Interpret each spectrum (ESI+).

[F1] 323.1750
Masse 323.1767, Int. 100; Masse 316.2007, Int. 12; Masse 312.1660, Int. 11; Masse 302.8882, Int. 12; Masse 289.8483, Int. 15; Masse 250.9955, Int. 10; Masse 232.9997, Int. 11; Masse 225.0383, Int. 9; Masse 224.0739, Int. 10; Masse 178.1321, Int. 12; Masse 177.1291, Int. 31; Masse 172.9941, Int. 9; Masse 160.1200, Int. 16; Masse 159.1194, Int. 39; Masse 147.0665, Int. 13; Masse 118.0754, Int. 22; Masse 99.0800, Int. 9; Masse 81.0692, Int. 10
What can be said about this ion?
Ion formula probably C20H23N2O2+. A better scan would help confirm this. Eluted at 329 s.

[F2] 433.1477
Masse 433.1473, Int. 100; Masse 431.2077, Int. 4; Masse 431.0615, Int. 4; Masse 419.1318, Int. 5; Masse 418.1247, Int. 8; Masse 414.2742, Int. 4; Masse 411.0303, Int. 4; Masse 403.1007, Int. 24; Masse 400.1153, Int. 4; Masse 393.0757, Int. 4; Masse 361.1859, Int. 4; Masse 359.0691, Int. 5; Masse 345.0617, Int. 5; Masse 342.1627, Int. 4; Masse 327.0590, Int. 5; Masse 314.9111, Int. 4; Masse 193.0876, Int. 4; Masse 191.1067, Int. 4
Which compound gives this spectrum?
Ion formula C22H25O9+; adduct and structure open. A better scan would help confirm this. Eluted at 333 s.

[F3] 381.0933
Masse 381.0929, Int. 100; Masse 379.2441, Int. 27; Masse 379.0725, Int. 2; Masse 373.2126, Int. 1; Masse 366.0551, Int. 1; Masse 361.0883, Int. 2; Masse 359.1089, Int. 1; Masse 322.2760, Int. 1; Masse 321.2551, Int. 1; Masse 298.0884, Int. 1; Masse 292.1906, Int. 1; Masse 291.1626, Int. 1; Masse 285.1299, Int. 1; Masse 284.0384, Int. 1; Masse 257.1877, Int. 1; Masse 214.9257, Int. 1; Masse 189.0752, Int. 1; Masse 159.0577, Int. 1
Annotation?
Ion formula probably C19H18NaO7+. A better scan would help confirm this. Eluted at 338 s.

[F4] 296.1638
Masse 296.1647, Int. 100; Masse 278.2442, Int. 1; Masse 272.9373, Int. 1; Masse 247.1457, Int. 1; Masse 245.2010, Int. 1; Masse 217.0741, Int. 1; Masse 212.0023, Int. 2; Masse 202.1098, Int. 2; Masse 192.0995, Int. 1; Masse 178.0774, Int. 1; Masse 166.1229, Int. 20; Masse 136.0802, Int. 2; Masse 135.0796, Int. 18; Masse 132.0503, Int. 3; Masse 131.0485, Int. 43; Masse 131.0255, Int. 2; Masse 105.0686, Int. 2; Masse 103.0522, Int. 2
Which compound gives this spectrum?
Likely Herclavine, COc1ccc(CCN(C)C(=O)C=Cc2ccccc2)cc1 (C19H21NO2, [M+H]+). Likely class: Cinnamic acids and derivatives. (p = 0.74). Eluted at 345 s.
Ranked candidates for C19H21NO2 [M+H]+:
  Herclavine, COc1ccc(CCN(C)C(=O)C=Cc2ccccc2)cc1 (0.74)
  not listed (0.26)
Fragment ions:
  m/z 296.1647 C19H22NO2+ (precursor)
  m/z 166.1229 C10H16NO+
  m/z 135.0796 C9H11O+
  m/z 131.0485 C9H7O+

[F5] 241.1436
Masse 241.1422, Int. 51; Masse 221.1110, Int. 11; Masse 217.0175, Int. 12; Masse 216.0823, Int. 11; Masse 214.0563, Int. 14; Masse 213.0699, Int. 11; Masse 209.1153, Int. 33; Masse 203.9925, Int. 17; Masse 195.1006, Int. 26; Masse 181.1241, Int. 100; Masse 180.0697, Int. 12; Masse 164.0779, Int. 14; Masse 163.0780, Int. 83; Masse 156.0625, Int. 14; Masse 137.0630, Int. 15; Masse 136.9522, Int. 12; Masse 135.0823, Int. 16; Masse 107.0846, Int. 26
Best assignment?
Ion formula probably C13H21O4+. A better scan would help confirm this. Some main peaks are unassigned, so the spectrum may be mixed. Eluted at 349 s.

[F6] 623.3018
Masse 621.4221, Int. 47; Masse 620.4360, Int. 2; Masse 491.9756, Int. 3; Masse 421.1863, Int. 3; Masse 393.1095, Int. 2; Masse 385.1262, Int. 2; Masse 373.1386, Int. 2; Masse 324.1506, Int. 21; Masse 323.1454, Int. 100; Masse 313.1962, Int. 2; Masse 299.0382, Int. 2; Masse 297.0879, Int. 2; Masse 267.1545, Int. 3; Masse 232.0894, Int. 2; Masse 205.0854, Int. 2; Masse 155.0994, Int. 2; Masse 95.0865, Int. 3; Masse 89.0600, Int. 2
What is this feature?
Ion formula probably C30H48NaO12+. (p = 0.52). Eluted at 349 s.

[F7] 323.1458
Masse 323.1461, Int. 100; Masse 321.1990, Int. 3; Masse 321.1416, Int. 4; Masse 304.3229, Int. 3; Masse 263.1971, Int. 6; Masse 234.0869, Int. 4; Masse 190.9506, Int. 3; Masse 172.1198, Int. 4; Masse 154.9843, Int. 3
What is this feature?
Ion formula C15H24NaO6+; adduct and structure open. This ion alone may not settle the call. Eluted at 351 s.

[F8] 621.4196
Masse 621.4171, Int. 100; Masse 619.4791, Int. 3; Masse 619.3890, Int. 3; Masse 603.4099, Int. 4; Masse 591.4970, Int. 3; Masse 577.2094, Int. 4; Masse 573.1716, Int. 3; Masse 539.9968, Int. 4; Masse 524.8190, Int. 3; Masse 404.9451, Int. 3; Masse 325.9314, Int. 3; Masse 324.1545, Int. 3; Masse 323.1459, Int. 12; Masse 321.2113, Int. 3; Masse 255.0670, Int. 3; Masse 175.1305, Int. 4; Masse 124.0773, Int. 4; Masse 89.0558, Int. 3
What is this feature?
Ion formula probably C30H62NaO11+. This ion alone may not settle the call. Eluted at 351 s.

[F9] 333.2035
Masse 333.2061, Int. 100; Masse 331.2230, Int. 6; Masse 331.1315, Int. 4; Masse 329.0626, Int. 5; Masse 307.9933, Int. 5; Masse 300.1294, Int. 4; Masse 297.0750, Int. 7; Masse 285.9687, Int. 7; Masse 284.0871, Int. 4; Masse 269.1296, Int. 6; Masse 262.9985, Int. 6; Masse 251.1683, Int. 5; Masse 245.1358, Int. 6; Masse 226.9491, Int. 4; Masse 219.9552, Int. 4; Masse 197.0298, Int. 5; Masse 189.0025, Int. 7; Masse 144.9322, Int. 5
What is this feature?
Ion formula probably C20H29O4+. A better scan would help confirm this. Eluted at 353 s.

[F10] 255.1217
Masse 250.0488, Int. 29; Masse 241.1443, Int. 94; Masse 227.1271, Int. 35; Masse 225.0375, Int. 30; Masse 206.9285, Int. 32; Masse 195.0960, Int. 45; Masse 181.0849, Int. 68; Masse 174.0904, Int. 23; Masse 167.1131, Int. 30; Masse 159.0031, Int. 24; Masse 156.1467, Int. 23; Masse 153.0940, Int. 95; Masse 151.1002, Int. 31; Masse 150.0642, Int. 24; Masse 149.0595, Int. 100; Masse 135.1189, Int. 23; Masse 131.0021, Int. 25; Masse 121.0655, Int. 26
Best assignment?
Ion formula probably C13H19O5+. A better scan would help confirm this. Some main peaks are unassigned, so the spectrum may be mixed. Eluted at 355 s.

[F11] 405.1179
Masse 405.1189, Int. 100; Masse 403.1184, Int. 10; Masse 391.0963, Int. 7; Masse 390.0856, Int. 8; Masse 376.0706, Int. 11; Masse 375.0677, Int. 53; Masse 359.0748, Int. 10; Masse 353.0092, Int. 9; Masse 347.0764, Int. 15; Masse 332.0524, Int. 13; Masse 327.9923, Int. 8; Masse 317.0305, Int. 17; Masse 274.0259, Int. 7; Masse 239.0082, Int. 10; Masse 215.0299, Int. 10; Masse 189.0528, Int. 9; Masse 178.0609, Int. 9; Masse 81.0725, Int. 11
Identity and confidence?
C20H21O9+; most likely C20H20O9 as [M+H]+. No structure assigned. Likely class: Flavonoids. (p = 0.76). Eluted at 360 s.
Fragment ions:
  m/z 405.1189 C20H21O9+ (precursor)
  m/z 375.0677 C18H15O9+ loss of C2H6
  m/z 359.0748 C18H15O8+ loss of C2H6O
  m/z 347.0764 C17H15O8+ loss of C3H6O
  m/z 317.0305 C15H9O8+ loss of C5H12O
  m/z 189.0528 C11H9O3+

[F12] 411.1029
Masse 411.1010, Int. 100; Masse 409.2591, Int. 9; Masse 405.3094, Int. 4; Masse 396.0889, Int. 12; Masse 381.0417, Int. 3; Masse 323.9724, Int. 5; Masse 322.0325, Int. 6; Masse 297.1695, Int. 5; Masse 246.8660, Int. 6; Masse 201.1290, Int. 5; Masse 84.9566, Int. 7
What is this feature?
Ion formula probably C20H20NaO8+. A better scan would help confirm this. Eluted at 362 s.

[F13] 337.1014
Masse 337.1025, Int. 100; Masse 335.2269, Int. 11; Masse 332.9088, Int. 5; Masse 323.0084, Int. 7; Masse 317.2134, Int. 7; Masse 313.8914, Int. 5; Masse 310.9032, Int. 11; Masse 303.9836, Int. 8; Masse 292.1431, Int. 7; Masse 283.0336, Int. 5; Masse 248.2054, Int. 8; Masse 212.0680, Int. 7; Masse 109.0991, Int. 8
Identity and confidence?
Ion formula probably C18H18NaO5+. This ion alone may not settle the call. Eluted at 385 s.

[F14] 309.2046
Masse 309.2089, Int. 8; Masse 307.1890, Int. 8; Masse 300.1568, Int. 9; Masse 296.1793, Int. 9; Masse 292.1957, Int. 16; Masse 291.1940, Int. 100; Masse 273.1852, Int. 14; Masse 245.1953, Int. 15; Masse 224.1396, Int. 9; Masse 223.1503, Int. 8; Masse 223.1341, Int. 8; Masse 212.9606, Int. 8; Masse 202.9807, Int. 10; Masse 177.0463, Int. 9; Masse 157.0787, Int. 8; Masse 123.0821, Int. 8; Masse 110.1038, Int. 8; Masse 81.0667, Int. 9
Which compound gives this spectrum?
C18H29O4+; most likely C18H28O4 as [M+H]+. No structure assigned. A better scan would help confirm this. (p = 0.76). Eluted at 388 s.
Fragment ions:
  m/z 291.1940 C18H27O3+ loss of H2O
  m/z 273.1852 C18H25O2+ loss of 2 H2O
  m/z 223.1341 C13H19O3+ loss of C5H10O

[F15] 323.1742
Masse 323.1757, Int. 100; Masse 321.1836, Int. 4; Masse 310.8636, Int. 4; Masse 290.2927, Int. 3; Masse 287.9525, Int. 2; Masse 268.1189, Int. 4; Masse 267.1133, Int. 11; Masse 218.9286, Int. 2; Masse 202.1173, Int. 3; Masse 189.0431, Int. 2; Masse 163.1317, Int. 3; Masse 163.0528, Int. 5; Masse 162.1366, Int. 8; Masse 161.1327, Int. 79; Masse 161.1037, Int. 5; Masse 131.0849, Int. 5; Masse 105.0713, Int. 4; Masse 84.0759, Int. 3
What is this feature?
C20H23N2O2+; most likely C20H22N2O2 as [M+H]+. No structure assigned. A better scan would help confirm this. (p = 0.89). Eluted at 401 s.
Fragment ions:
  m/z 323.1757 C20H23N2O2+ (precursor)
  m/z 267.1133 C16H15N2O2+ loss of C4H8
  m/z 163.0528 C13H7+
  m/z 161.1327 C12H17+
  m/z 131.0849 C10H11+

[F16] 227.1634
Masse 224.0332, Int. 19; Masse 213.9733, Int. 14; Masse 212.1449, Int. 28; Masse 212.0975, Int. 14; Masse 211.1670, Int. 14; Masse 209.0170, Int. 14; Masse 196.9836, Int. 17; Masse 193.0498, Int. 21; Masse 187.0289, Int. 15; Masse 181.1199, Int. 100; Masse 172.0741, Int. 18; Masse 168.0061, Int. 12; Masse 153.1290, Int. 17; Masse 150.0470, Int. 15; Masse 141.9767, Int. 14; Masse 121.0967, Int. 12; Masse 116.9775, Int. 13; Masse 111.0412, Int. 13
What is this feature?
Ion formula probably C13H23O3+. A better scan would help confirm this. Some main peaks are unassigned, so the spectrum may be mixed. Eluted at 410 s.

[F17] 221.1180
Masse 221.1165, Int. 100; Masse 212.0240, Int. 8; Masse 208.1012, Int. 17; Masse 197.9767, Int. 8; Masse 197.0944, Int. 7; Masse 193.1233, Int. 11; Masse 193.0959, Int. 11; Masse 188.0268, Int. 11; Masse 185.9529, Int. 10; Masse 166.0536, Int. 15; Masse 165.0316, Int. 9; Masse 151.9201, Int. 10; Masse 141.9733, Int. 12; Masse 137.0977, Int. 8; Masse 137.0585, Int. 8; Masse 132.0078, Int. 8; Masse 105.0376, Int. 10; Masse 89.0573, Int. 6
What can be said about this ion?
Ion formula probably C13H17O3+. A better scan would help confirm this. Eluted at 414 s.

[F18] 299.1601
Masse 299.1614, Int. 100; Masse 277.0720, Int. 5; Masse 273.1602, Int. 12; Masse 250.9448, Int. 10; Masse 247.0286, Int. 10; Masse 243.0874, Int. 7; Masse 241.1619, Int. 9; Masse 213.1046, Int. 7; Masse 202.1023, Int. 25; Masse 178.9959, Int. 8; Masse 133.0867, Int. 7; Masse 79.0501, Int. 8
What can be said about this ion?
Ion formula C17H24NaO3+; adduct and structure open. This ion alone may not settle the call. Eluted at 415 s.

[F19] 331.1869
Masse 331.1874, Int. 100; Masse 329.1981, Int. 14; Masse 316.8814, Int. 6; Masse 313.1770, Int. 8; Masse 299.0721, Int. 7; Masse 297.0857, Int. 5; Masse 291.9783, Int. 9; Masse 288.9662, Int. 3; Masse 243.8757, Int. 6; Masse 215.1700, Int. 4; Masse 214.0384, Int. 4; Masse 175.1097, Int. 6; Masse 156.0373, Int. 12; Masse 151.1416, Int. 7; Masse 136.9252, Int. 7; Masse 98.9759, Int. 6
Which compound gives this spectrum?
Ion formula probably C20H27O4+. A better scan would help confirm this. Eluted at 416 s.

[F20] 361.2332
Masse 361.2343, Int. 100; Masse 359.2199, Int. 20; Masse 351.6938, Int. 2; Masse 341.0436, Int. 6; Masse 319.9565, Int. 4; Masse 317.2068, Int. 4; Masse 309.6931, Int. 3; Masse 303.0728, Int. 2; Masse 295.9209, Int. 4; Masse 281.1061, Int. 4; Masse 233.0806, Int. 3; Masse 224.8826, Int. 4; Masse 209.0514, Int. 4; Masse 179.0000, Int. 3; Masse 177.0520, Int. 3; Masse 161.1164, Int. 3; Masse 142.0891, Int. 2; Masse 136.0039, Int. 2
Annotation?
Ion formula probably C20H34NaO4+. A better scan would help confirm this. Eluted at 433 s.

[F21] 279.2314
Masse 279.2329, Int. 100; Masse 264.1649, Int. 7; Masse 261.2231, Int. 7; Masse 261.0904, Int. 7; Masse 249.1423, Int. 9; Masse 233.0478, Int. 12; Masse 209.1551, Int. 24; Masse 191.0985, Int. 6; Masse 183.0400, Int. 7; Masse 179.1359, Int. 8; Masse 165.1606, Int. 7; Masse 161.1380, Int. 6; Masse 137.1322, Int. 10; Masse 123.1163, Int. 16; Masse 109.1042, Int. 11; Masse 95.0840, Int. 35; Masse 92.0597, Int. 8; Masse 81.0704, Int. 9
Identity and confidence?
Ion formula C18H31O2+; adduct and structure open. Eluted at 438 s.

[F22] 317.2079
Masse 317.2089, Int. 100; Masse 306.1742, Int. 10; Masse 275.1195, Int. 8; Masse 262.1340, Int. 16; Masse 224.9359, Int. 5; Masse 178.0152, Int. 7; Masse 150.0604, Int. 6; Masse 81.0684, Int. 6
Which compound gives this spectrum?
Ion formula C18H30NaO3+; adduct and structure open. This ion alone may not settle the call. Eluted at 449 s.

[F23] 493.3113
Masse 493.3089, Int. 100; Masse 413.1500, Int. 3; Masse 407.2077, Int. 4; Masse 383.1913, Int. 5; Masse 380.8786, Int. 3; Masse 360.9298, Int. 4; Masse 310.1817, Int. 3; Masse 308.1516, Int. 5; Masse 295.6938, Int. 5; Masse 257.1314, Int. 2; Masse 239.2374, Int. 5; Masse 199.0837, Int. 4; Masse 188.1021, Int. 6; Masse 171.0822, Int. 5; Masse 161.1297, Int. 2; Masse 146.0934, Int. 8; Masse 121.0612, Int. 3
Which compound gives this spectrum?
Ion formula probably C26H46NaO7+. This ion alone may not settle the call. Eluted at 449 s.

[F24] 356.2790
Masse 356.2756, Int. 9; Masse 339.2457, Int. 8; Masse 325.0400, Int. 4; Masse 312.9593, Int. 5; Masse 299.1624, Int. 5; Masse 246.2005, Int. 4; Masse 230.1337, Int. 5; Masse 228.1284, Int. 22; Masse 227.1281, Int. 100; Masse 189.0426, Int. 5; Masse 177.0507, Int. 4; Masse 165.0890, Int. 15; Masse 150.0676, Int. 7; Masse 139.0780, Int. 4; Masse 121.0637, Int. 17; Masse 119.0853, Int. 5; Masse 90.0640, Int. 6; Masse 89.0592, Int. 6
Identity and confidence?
Ion formula probably C20H38NO4+. A better scan would help confirm this. (p = 0.83). Eluted at 451 s.
Fragment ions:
  m/z 356.2756 C20H38NO4+ (precursor)
  m/z 227.1281 C12H19O4+
  m/z 165.0890 C10H13O2+
  m/z 121.0637 C8H9O+
  m/z 119.0853 C9H11+

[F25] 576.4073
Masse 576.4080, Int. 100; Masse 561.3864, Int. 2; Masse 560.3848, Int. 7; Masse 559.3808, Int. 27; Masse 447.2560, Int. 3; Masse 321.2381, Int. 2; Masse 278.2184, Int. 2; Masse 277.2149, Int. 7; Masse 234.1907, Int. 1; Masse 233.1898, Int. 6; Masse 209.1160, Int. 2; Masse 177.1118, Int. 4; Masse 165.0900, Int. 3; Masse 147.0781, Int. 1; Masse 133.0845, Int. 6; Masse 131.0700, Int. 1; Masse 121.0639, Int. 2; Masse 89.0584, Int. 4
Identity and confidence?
Likely Anapoe-X-114, CC(C)(C)CC(C)(C)c1ccc(OCCOCCOCCOCCOCCOCCOCCOCCO)cc1 (C30H54O9, [M+NH4]+). (p = 0.75). Eluted at 453 s.
Ranked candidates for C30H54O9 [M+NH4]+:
  Anapoe-X-114, CC(C)(C)CC(C)(C)c1ccc(OCCOCCOCCOCCOCCOCCOCCOCCO)cc1 (0.75)
  CCCCCCCCc1ccc(OCCOCCOCCOCCOCCOCCOCCOCCO)cc1 (0.04)
  not listed (0.21)
Fragment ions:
  m/z 576.4080 C30H58NO9+ (precursor)
  m/z 559.3808 C30H55O9+ loss of NH3
  m/z 447.2560 C22H39O9+ (*c1ccc(OCCOCCOCCOCCOCCOCCOCCOCCO)cc1)
  m/z 277.2149 C18H29O2+ (*CCOCCOc1ccc(C(C)(C)CC(C)(C)C)cc1)
  m/z 233.1898 C16H25O+ (*CCOc1ccc(C(C)(C)CC(C)(C)C)cc1)
  m/z 209.1160 C12H17O3+
  m/z 177.1118 C8H17O4+ (*CCOCCOCCOCCO)
  m/z 165.0900 C10H13O2+
  m/z 133.0845 C6H13O3+ (*CCOCCOCCO)
  m/z 121.0639 C8H9O+
  m/z 89.0584 C4H9O2+ (*CCOCCO)

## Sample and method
Sample origin: Citrus sinensis
MS platform: maXis 4G
Study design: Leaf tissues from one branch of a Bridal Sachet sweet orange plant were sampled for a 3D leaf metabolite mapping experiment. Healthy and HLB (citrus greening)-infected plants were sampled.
Extract: ethanol (100%)
Material: leaf
Data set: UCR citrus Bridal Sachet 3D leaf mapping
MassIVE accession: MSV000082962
